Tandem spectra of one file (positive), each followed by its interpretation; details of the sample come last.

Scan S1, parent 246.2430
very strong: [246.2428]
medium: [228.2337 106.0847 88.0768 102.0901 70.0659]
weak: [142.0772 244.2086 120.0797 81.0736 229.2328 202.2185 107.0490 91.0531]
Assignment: Ion formula probably C14H32NO2+. A better scan would help confirm this. RT = 4.7 min

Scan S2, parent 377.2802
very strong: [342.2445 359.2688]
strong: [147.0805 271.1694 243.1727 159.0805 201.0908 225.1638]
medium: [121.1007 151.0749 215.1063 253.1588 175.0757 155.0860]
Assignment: C22H37N2O3+; most likely C22H36N2O3 as [M+H]+. No structure assigned. RT = 4.7 min.
Fragment ions: 121.1007 C9H13+; 147.0805 C10H11O+; 151.0749 C9H11O2+; 155.0860 C12H11+; 159.0805 C11H11O+; 175.0757 C11H11O2+; 201.0908 C13H13O2+; 342.2445 C22H32NO2+; 359.2688 C22H35N2O2+

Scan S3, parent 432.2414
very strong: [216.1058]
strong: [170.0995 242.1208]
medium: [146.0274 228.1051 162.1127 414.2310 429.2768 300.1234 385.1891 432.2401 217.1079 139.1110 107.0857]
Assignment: Ion formula probably C21H38NO6S+. A better scan would help confirm this. RT = 4.7 min.
Fragment ions: 107.0857 C8H11+; 139.1110 C9H15O+; 146.0274 C5H8NO2S+; 162.1127 C7H16NO3+; 170.0995 C9H16NS+; 216.1058 C10H18NO2S+; 228.1051 C11H18NO2S+; 242.1208 C12H20NO2S+; 414.2310 C21H36NO5S+; 432.2401 C21H38NO6S+ precursor

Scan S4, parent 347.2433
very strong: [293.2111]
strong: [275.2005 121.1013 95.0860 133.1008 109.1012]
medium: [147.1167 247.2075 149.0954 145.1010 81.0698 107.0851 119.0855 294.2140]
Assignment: C18H35O6+; most likely C18H34O6 as [M+H]+. No structure assigned. RT = 4.7 min.
Fragment ions: 81.0698 C6H9+; 95.0860 C7H11+; 107.0851 C8H11+; 109.1012 C8H13+; 119.0855 C9H11+; 121.1013 C9H13+; 133.1008 C10H13+; 145.1010 C11H13+; 147.1167 C11H15+; 149.0954 C10H13O+; 275.2005 C18H27O2+; 293.2111 C18H29O3+
Structure candidates for C18H34O6 [M+H]+, most likely first: Phloionic acid, O=C(O)CCCCCCCC(O)C(O)CCCCCCCC(=O)O 0.30; none of these 0.70

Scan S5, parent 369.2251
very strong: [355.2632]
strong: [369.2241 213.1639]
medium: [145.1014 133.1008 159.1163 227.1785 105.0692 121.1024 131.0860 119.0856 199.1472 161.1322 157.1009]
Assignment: Small ions: 161.1322 C12H17+, 159.1163 C12H15+, 157.1009 C12H13+, 145.1014 C11H13+, 133.1008 C10H13+, 131.0860 C10H11+, 119.0856 C9H11+, 105.0692 C8H9+. RT = 4.7 min

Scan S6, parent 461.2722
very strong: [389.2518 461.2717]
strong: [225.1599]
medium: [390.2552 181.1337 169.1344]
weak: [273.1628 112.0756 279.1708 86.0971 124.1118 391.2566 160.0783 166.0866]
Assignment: C21H42NaO9+; most likely C21H42O9 as [M+Na]+. No structure assigned. A better scan would help confirm this. RT = 4.7 min.
Structure candidates for C21H42O9 [M+Na]+, most likely first: CCCCCCOCCOCCOCCOCCOCCOCCOCCC(=O)O 0.31; CC(O)COC(C)COC(C)COC(C)COC(C)COC(C)COCCC(=O)O 0.14; none of these 0.55

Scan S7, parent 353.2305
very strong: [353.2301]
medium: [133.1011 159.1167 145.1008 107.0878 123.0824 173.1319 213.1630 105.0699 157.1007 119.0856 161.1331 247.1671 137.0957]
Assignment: Ion formula probably C20H33O5+. RT = 4.8 min.
Fragment ions: 105.0699 C8H9+; 119.0856 C9H11+; 133.1011 C10H13+; 137.0957 C9H13O+; 145.1008 C11H13+; 157.1007 C12H13+; 159.1167 C12H15+; 161.1331 C12H17+; 173.1319 C13H17+; 353.2301 C20H33O5+ precursor

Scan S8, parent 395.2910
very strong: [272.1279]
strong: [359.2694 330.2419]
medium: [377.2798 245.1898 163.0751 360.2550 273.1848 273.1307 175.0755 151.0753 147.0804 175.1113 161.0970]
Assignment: Ion formula probably C22H39N2O4+. A better scan would help confirm this. RT = 4.8 min.
Fragment ions: 147.0804 C10H11O+; 151.0753 C9H11O2+; 163.0751 C10H11O2+; 175.0755 C11H11O2+; 175.1113 C12H15O+; 245.1898 C17H25O+; 330.2419 C21H32NO2+; 359.2694 C22H35N2O2+; 360.2550 C22H34NO3+; 377.2798 C22H37N2O3+

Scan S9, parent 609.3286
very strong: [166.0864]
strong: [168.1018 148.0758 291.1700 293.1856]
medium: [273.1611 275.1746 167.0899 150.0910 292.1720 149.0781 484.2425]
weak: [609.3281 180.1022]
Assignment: C33H45N4O7+; most likely C33H44N4O7 as [M+H]+. No structure assigned. RT = 4.9 min.
Fragment ions: 148.0758 C9H10NO+; 150.0910 C9H12NO+; 166.0864 C9H12NO2+; 168.1018 C9H14NO2+; 180.1022 C10H14NO2+; 273.1611 C16H21N2O2+; 275.1746 C16H23N2O2+; 291.1700 C16H23N2O3+; 293.1856 C16H25N2O3+; 484.2425 C26H34N3O6+; 609.3281 C33H45N4O7+ precursor
Structure candidates for C33H44N4O7 [M+H]+, most likely first: CCC1=C(C)C(Cc2[nH]c(Cc3[nH]c(CC4NC(=O)C(C)=C4CCO)c(C)c3CCC(=O)O)c(CCC(=O)O)c2C)NC1=O 0.10; none of these 0.90

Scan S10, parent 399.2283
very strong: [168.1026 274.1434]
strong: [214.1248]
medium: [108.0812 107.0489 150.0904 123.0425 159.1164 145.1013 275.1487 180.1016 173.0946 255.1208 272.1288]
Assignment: C23H31N2O4+; most likely C23H30N2O4 as [M+H]+. No structure assigned. A better scan would help confirm this. RT = 5.0 min.
Fragment ions: 107.0489 C7H7O+; 108.0812 C7H10N+; 145.1013 C11H13+; 150.0904 C9H12NO+; 159.1164 C12H15+; 168.1026 C9H14NO2+; 180.1016 C10H14NO2+; 272.1288 C16H18NO3+; 274.1434 C16H20NO3+

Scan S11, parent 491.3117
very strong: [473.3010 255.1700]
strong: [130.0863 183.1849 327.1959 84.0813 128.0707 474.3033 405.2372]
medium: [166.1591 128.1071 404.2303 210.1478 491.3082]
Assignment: Ion formula probably C27H43N2O6+. A better scan would help confirm this. RT = 5.0 min.
Fragment ions: 84.0813 C5H10N+; 128.0707 C6H10NO2+; 128.1071 C7H14NO+; 130.0863 C6H12NO2+; 166.1591 C11H20N+; 183.1849 C11H23N2+; 210.1478 C12H20NO2+; 255.1700 C13H23N2O3+; 327.1959 C21H27O3+; 404.2303 C22H32N2O5+•; 405.2372 C22H33N2O5+; 473.3010 C27H41N2O5+; 491.3082 C27H43N2O6+ precursor

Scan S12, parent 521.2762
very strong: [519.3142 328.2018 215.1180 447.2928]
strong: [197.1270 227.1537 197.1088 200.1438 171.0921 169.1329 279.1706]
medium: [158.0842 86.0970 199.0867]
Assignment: Small ions: 86.0970 C5H12N+. RT = 5.0 min

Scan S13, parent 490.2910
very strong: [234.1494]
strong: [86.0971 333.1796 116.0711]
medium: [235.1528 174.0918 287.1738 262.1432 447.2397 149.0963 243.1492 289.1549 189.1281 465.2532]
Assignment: Ranked ion formulas (unconfirmed): C22H46NNaO7P+, score 0.32; C24H45NO7P+, score 0.23; C26H40N3O6+, score 0.21. Small ions: 149.0963 C10H13O+, 116.0711 C5H10NO2+, 86.0971 C5H12N+. RT = 5.1 min

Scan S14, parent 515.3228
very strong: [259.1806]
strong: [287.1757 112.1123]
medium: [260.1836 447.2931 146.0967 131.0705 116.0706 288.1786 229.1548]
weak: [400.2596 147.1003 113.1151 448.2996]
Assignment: C28H43N4O5+; most likely C28H42N4O5 as [M+H]+. No structure assigned. Class: Carboxylic acids and derivatives. RT = 5.1 min.
Fragment ions: 112.1123 C7H14N+; 116.0706 C5H10NO2+; 131.0705 C6H11O3+; 146.0967 C10H12N+; 229.1548 C11H21N2O3+; 259.1806 C16H23N2O+; 287.1757 C17H23N2O2+

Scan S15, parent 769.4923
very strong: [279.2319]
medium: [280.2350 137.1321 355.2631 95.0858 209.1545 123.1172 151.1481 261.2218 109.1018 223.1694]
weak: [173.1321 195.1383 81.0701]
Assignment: Small ions: 151.1481 C11H19+, 137.1321 C10H17+, 123.1172 C9H15+, 109.1018 C8H13+, 95.0858 C7H11+. RT = 5.1 min

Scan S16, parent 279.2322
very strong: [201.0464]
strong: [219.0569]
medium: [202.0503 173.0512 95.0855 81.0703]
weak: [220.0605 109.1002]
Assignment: Ion formula C18H31O2+; adduct and structure open. A better scan would help confirm this. Some main peaks are unassigned, so the spectrum may be mixed. RT = 5.2 min

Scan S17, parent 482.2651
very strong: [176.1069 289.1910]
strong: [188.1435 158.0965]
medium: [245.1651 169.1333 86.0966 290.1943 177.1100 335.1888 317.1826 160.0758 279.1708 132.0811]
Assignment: Small ions: 158.0965 C11H12N+, 132.0811 C9H10N+, 86.0966 C5H12N+. RT = 5.2 min

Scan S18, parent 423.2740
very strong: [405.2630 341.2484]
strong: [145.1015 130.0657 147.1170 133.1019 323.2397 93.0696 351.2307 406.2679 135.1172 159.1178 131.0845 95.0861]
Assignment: Ranked ion formulas (unconfirmed): C25H35N4O2+, score 0.11. Losses from the precursor: H2O to 405.2630. Small ions: 147.1170 C11H15+, 145.1015 C11H13+, 135.1172 C10H15+, 133.1019 C10H13+, 130.0657 C9H8N+, 95.0861 C7H11+, 93.0696 C7H9+. RT = 5.2 min

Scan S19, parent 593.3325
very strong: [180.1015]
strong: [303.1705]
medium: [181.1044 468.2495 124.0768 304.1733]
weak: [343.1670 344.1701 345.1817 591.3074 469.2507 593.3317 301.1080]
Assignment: [M+H]+ of C33H44N4O6; best candidate, uncertain: Urobilinogen, CCC1=C(C)C(Cc2[nH]c(Cc3[nH]c(CC4NC(=O)C(C)=C4CC)c(C)c3CCC(=O)O)c(CCC(=O)O)c2C)NC1=O. Class: Tetrapyrroles and derivatives. RT = 5.3 min.
Fragment ions: 180.1015 C10H14NO2+; 303.1705 C17H23N2O3+; 468.2495 C26H34N3O5+; 593.3317 C33H45N4O6+ precursor
Structure candidates for C33H44N4O6 [M+H]+, most likely first: Urobilinogen, CCC1=C(C)C(Cc2[nH]c(Cc3[nH]c(CC4NC(=O)C(C)=C4CC)c(C)c3CCC(=O)O)c(CCC(=O)O)c2C)NC1=O 0.64; CCC1=C(C)C(Cc2[nH]c(Cc3[nH]c(CC4NC(=O)C(CC)=C4C)c(C)c3CCC(=O)O)c(CCC(=O)O)c2C)NC1=O 0.06; none of these 0.30

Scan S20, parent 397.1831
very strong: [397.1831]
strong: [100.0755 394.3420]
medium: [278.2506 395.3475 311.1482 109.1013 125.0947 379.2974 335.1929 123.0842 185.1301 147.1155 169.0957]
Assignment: Ion formula probably C18H30NaO8+. This spectrum alone may not be enough to confirm it. RT = 5.3 min

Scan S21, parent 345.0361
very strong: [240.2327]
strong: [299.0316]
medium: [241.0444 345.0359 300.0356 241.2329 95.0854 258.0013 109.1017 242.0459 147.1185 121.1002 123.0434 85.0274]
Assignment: Ion formula probably C16H13N2O3S2+. A better scan would help confirm this. Some main peaks are unassigned, so the spectrum may be mixed. RT = 5.3 min

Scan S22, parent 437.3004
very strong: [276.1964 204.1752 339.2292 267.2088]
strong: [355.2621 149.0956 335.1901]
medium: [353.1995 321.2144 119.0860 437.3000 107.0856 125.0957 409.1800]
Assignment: Ion formula probably C24H41N2O5+. RT = 5.3 min.
Fragment ions: 107.0856 C8H11+; 119.0860 C9H11+; 125.0957 C8H13O+; 149.0956 C10H13O+; 204.1752 C14H22N+; 276.1964 C17H26NO2+; 339.2292 C18H31N2O4+; 437.3000 C24H41N2O5+ precursor

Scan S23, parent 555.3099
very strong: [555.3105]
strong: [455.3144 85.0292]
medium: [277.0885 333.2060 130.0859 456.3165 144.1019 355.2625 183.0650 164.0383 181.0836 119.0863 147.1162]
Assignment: Small ions: 147.1162 C11H15+, 119.0863 C9H11+, 85.0292 C4H5O2+. RT = 5.3 min

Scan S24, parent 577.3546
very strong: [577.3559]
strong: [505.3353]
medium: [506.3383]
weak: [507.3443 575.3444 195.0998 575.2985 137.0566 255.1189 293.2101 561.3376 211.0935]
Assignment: C27H54NaO11+; most likely C27H54O11 as [M+Na]+. No structure assigned. Class: Organooxygen compounds. This ion alone may not settle the call. RT = 5.4 min

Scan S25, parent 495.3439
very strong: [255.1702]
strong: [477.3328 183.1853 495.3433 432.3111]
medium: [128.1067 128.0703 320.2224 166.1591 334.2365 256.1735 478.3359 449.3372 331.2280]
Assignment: Ion formula probably C27H47N2O6+. RT = 5.4 min.
Fragment ions: 128.0703 C6H10NO2+; 128.1067 C7H14NO+; 166.1591 C11H20N+; 183.1853 C11H23N2+; 255.1702 C13H23N2O3+; 320.2224 C19H30NO3+; 331.2280 C21H31O3+; 334.2365 C20H32NO3+; 432.3111 C26H42NO4+; 449.3372 C26H45N2O4+; 477.3328 C27H45N2O5+; 495.3433 C27H47N2O6+ precursor

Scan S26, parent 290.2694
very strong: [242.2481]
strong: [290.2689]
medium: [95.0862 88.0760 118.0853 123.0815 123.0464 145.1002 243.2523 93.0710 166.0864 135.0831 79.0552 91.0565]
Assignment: C16H36NO3+; most likely C16H35NO3 as [M+H]+. No structure assigned. RT = 5.4 min.
Fragment ions: 88.0760 C4H10NO+; 95.0862 C7H11+; 118.0853 C5H12NO2+; 242.2481 C15H32NO+; 290.2689 C16H36NO3+ precursor

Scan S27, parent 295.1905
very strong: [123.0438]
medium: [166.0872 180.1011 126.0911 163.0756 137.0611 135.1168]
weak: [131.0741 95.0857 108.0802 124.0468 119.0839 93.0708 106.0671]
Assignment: C17H27O4+; most likely C17H26O4 as [M+H]+. No structure assigned. A better scan would help confirm this. RT = 5.4 min.
Fragment ions: 95.0857 C7H11+; 135.1168 C10H15+; 163.0756 C10H11O2+

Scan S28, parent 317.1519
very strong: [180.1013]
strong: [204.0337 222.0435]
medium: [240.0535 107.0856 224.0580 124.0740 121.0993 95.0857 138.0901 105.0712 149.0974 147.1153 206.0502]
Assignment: Small ions: 107.0856 C8H11+, 95.0857 C7H11+. RT = 5.5 min

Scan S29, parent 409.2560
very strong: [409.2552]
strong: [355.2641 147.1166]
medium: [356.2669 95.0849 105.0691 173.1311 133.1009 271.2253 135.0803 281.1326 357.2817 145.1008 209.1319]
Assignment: Small ions: 147.1166 C11H15+, 145.1008 C11H13+, 133.1009 C10H13+, 105.0691 C8H9+, 95.0849 C7H11+. RT = 5.5 min

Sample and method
Organism: Mus musculus
Mass spectrometer: maXis
Preparation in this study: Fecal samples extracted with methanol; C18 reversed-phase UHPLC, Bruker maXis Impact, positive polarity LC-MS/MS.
Extract: methanol
Material: feces
Method: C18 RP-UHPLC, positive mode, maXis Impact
Data set: SEED Mouse Fecal
Tags: mouse, fecal, SEED
MassIVE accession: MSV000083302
